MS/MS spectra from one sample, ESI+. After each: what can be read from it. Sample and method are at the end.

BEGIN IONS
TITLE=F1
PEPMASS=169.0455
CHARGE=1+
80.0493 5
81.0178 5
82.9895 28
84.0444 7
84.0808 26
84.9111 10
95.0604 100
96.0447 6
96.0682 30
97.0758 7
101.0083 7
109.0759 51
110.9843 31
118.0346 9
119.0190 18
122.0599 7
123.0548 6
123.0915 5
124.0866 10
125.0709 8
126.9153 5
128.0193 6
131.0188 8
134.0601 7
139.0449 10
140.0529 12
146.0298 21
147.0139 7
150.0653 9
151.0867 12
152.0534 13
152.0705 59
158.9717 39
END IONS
No formula scored well. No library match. Retention 14 s.

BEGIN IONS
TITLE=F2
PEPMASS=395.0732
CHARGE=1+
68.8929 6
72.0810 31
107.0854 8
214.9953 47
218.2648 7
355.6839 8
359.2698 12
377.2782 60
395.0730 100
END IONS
Ion formula C19H16NaO8+; adduct and structure open. Another ion of the same compound would help confirm this. Retention 203 s.

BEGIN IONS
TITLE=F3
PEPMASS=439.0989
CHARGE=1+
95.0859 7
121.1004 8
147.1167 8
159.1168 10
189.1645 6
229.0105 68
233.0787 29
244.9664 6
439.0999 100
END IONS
Tentatively Cleomiscosin C, COc1cc(C2Oc3c(OC)cc4ccc(=O)oc4c3OC2CO)cc(OC)c1O or a related isomer (C21H20O9, [M+Na]+). Retention 232 s.
Structure candidates for C21H20O9 [M+Na]+, most likely first: Cleomiscosin C, COc1cc(C2Oc3c(OC)cc4ccc(=O)oc4c3OC2CO)cc(OC)c1O, p=0.22; Aleuritin, COc1cc(C2Oc3c(OC)cc4oc(=O)ccc4c3OC2CO)cc(OC)c1O, p=0.11; Clemiscosin D, COc1cc(C2Oc3c(c(OC)cc4ccc(=O)oc34)OC2CO)cc(OC)c1O, p=0.08; not listed, p=0.59
Assigned peaks: 95.0859 C7H11+; 121.1004 C9H13+; 147.1167 C11H15+; 159.1168 C12H15+; 229.0105 C10H6NaO5+; 233.0787 C11H14NaO4+; 439.0999 C21H20NaO9+ (precursor)

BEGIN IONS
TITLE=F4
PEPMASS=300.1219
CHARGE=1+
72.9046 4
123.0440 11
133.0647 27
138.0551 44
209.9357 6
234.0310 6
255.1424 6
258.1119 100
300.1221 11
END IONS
C17H18NO4+; most likely C17H17NO4 as [M+H]+. No structure assigned. Retention 232 s.
Structure candidates for C17H17NO4 [M+H]+, most likely first: CC(=O)N1CC(c2ccc(O)cc2)Cc2c(O)cc(O)cc21 (in silico), p=0.06; CC(=O)Nc1cc2c(cc1O)OCC(c1ccc(O)cc1)C2 (in silico), p=0.05; not listed, p=0.89
Assigned peaks: 123.0440 C7H7O2+; 133.0647 C9H9O+; 138.0551 C7H8NO2+; 258.1119 C15H16NO3+ (C2H2O lost); 300.1221 C17H18NO4+ (precursor)

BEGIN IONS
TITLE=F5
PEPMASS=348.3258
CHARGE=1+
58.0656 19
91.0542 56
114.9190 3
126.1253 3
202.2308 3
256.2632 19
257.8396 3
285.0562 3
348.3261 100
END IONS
C23H42NO+; most likely C23H42NO as [M]+. No structure assigned. Retention 308 s.
Structure candidates for C23H42NO [M]+, most likely first: CCCCCCCCCCCCC(O)C[N+](C)(C)Cc1ccccc1 (in silico), p=0.16; not listed, p=0.84
Assigned peaks: 58.0656 C3H8N+; 91.0542 C7H7+; 256.2632 C16H34NO+ (C7H8 lost); 348.3261 C23H42NO+ (precursor)

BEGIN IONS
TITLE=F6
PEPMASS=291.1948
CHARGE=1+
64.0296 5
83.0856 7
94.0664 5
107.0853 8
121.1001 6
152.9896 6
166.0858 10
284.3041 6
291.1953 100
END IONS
Ion formula C18H27O3+; adduct and structure open. This scan alone may not settle the call. Retention 339 s.

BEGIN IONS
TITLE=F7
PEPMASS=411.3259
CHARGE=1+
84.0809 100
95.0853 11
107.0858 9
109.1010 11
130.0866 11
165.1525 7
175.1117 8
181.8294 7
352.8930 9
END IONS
Low-mass fragments fit 130.0866 C6H12NO2+, 109.1010 C8H13+, 107.0858 C8H11+, 95.0853 C7H11+, 84.0809 C5H10N+. No formula scored well. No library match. Retention 376 s.

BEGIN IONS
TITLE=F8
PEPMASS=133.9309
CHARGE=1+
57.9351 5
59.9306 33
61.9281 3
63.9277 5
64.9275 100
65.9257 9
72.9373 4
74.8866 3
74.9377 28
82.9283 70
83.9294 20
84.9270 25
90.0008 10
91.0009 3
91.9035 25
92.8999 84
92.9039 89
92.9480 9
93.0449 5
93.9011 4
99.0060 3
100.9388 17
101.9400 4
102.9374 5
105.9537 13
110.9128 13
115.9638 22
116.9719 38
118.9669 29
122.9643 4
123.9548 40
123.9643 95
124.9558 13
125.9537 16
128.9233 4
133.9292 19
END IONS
Likely inorganic or metal-containing ion. Retention 715 s.

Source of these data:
Organism or sample type: Mus musculus
Acquired on: Q Exactive
Run details: treatment: heat-killed Mycobacterium vaccae immunization (vs vehicle); strain: C57BL/6N; material: feces; time: day -1; setting: normal light:dark cycle; social defeat: SHC; method: C18 reverse phase, positive mode, Q Exactive; latitude and longitude as deposited: 40.10 N, 107.25 W
Dataset: ONR Primary - Stool
